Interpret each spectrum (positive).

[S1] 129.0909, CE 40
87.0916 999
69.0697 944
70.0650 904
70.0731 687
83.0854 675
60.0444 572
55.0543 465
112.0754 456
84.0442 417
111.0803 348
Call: Neutral losses: H2O to 111.0803, CH2O2 to 83.0854, C2H4O2 to 69.0697. Fragments with one fitting formula: 111.0803 C7H11O+, 87.0916 C4H11N2+, 84.0442 C4H6NO+, 83.0854 C6H11+, 70.0650 C4H8N+, 69.0697 C5H9+, 60.0444 C2H6NO+, 55.0543 C4H7+. Often a marker: 84.0442 (glutamate or glutamine fragment), 70.0650 (proline immonium); isomers are possible. No formula scored well. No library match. The spectrum may be mixed. Retention time: 19.6 min.

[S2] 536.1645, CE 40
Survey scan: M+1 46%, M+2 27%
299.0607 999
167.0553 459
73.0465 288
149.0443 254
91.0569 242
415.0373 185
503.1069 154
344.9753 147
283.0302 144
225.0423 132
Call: Likely siloxane background ion. Retention time: 19.6 min.

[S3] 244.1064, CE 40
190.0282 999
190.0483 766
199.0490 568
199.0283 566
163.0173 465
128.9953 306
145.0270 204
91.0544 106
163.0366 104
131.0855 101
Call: Neutral losses: C2H7N to 199.0490. Fragments with one fitting formula: 131.0855 C10H11+, 91.0544 C7H7+. No formula scored well. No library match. The spectrum may be mixed. Retention time: 19.6 min.

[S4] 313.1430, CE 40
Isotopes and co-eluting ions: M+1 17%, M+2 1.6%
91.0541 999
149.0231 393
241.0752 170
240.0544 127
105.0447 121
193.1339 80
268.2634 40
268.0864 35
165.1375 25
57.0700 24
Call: Fragments with one fitting formula: 105.0447 C6H5N2+, 91.0541 C7H7+. Often a marker: 91.0541 (benzyl or tropylium); isomers are possible. No formula scored well. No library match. Retention time: 19.6 min.

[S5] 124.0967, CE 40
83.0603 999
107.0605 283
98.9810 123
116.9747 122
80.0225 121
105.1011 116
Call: No formula scored well. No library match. The spectrum may be mixed. Retention time: 19.6 min.

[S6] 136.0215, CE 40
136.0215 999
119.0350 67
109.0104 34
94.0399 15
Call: Tentative composition C7H6NS+. The spectrum may be mixed. Retention time: 19.6 min.

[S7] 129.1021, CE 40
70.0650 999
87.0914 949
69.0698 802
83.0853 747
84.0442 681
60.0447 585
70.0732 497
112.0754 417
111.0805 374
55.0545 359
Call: Neutral losses: NH3 to 112.0754, C2H2O to 87.0914, C2H7N to 84.0442. Formula candidates: C6H13N2O+, score 0.96. If right, neutral C6H12N2O, [M+H]+. Assuming C6H13N2O+: fragments: 112.0754 C6H10NO+, 87.0914 C4H11N2+, 84.0442 C4H6NO+, 70.0650 C4H8N+, 69.0698 C5H9+, 60.0447 C2H6NO+, 55.0545 C4H7+. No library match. The spectrum may be mixed. Retention time: 19.6 min.

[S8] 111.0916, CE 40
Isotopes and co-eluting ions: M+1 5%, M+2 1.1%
111.0915 999 C6H11N2+ precursor
70.0650 139 C4H8N+ (loss of C2H3N)
69.0697 21 C5H9+ (loss of CH2N2)
Call: Ion formula C6H11N2+; adduct and structure open. This scan alone may not settle the call. Retention time: 19.6 min.

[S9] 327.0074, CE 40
98.9840 999
57.0700 619 C4H9+
127.1113 273 C8H15O+ (loss of CH4Cl3O3P)
174.9926 161
230.1582 70
109.1010 68 C8H13+
67.0543 58 C5H7+
250.9989 56 C6H14Cl2O4P+ (loss of C3H5Cl)
304.2883 39
226.2151 27
Call: Tentative composition C9H19Cl3O4P+. The spectrum may be mixed. Retention time: 19.7 min.

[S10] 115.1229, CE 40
72.0807 999 C4H10N+ (loss of C2H5N)
69.0699 223 C5H9+ (loss of CH6N2)
55.0544 199 C4H7+ (loss of C2H8N2)
98.0960 107 C6H12N+ (loss of NH3)
115.1231 87 C6H15N2+ precursor
97.0649 73
97.0844 66
80.0574 56
70.0651 53 C4H8N+ (loss of C2H7N)
57.0336 47
Call: Likely formula C6H14N2 ([M+H]+, ion C6H15N2+). The spectrum may be mixed. Retention time: 19.7 min.

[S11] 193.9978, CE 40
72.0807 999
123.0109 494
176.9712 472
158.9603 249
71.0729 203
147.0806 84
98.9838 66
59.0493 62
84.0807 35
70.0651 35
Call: Likely formula CH6O6P2 ([M+NH4]+, ion CH10NO6P2+). The spectrum may be mixed. Retention time: 19.7 min.

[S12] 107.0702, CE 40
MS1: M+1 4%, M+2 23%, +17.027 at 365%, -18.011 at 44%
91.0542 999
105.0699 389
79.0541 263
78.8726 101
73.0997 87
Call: Tentative composition C4H11O3+. Some main peaks are unassigned, so the spectrum may be mixed. Retention time: 19.7 min.

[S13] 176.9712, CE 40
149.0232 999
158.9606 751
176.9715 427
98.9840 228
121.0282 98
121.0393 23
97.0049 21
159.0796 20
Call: Tentative composition CH7O6P2+. This spectrum alone may not be enough to confirm it. The spectrum may be mixed. Retention time: 19.7 min.

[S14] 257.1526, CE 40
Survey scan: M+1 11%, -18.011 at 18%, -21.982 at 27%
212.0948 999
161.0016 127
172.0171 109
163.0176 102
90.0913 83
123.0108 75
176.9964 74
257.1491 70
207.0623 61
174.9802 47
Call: Neutral losses: C2H7N to 212.0948. Fragments with one fitting formula: 90.0913 C4H12NO+. No formula scored well. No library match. Retention time: 19.7 min.

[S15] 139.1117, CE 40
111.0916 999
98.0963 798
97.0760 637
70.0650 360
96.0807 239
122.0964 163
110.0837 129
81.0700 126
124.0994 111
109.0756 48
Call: Fragments with one fitting formula: 111.0916 C6H11N2+, 98.0963 C6H12N+, 97.0760 C5H9N2+, 96.0807 C6H10N+, 81.0700 C6H9+, 70.0650 C4H8N+. Often a marker: 70.0650 (proline immonium); isomers are possible. No formula scored well. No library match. The spectrum may be mixed. Retention time: 19.7 min.

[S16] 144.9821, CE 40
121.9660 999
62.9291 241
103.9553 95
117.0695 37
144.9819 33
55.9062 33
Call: Likely inorganic or metal-containing ion. Retention time: 19.7 min.

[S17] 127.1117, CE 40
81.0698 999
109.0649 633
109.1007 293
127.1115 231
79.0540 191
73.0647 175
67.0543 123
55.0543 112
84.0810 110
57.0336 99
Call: Neutral losses: C2H6O to 81.0698. Fragments with one fitting formula: 109.1007 C8H13+, 84.0810 C5H10N+, 81.0698 C6H9+, 73.0647 C4H9O+, 67.0543 C5H7+, 57.0336 C3H5O+, 55.0543 C4H7+. No formula scored well. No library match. The spectrum may be mixed. Retention time: 19.7 min.

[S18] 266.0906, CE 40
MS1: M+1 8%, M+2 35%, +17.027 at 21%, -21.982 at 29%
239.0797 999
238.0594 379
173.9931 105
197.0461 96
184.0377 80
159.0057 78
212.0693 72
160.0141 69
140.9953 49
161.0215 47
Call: Neutral losses: HCN to 239.0797, C2H4 to 238.0594. No formula scored well. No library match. Retention time: 19.7 min.

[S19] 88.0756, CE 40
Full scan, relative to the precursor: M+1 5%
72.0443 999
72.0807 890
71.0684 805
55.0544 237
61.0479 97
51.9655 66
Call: Ion formula C4H10NO+; adduct and structure open. Possibly formed in the source. Retention time: 19.7 min.

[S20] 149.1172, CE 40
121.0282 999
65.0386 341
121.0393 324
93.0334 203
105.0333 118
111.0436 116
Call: Tentative composition C7H17O3+. The spectrum may be mixed. Retention time: 19.7 min.

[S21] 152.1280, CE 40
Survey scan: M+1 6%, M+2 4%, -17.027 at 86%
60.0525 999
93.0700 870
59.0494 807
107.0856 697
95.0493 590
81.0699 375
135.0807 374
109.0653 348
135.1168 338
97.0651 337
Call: Tentative composition C6H18NO3+. Some main peaks are unassigned, so the spectrum may be mixed. Retention time: 19.7 min.

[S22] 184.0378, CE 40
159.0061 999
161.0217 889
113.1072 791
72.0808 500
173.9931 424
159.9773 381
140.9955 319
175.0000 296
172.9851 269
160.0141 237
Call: Fragments with one fitting formula: 72.0808 C4H10N+. No formula scored well. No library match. The spectrum may be mixed. Retention time: 19.7 min.

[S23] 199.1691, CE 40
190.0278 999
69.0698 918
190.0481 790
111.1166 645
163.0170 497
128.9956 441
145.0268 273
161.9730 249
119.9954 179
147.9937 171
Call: Ion formula C12H23O2+; adduct and structure open. Possibly formed in the source. Some main peaks are unassigned, so the spectrum may be mixed. The spectrum may be mixed. Retention time: 19.7 min.

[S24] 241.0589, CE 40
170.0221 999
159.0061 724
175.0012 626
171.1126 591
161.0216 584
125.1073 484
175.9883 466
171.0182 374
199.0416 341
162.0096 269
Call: No formula scored well. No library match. The spectrum may be mixed. Retention time: 19.7 min.

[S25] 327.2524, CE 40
98.9840 999
57.0700 759 C4H9+
327.2525 571 C19H35O4+ precursor
127.1116 394 C8H15O+
174.9920 144
109.1010 94 C8H13+
67.0541 48 C5H7+
153.0697 45
251.0000 40
233.0358 36
Call: Ion formula C19H35O4+; adduct and structure open. Possibly formed in the source. The spectrum may be mixed. Retention time: 19.7 min.

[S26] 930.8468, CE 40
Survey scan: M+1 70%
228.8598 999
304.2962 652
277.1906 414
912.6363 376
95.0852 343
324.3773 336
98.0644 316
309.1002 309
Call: Tentative composition C59H112NO6+. Some main peaks are unassigned, so the spectrum may be mixed. Retention time: 19.7 min.

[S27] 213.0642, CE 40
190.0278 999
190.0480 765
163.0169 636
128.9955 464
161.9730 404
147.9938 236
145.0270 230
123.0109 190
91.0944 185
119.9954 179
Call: No formula scored well. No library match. The spectrum may be mixed. Retention time: 19.8 min.

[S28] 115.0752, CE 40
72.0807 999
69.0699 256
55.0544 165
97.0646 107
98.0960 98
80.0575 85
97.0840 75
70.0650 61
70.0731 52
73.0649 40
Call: Likely formula C6H10O2 ([M+H]+, ion C6H11O2+). The spectrum may be mixed. Retention time: 19.8 min.

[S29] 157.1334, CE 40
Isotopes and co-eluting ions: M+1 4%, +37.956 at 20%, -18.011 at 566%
113.1071 999 C6H13N2+ (loss of C2H4O)
114.0912 445 C6H12NO+ (loss of C2H5N)
115.9638 407
70.0650 251 C4H8N+ (loss of C4H9NO)
74.9373 216
96.0805 210 C6H10N+ (loss of C2H7NO)
114.1106 198
133.9746 134
72.0807 101 C4H10N+ (loss of C4H7NO)
69.0697 89 C5H9+ (loss of C3H8N2O)
Call: Likely formula C8H16N2O ([M+H]+, ion C8H17N2O+). Retention time: 19.8 min.

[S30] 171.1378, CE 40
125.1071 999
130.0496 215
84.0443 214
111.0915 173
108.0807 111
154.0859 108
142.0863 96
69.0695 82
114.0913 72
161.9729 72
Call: Tentative composition C10H19O2+. Some main peaks are unassigned, so the spectrum may be mixed. The spectrum may be mixed. Retention time: 19.8 min.

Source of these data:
Acquired on: Thermo Q Exactive HF-X Orbitrap
Run type: pooled QC
Method: data-dependent MS/MS, positive mode
Sample metadata: chromatography: HILIC; SeQuant ZIC- pHILIC (150 x 2.1mm,5um); material: Brain
Dataset: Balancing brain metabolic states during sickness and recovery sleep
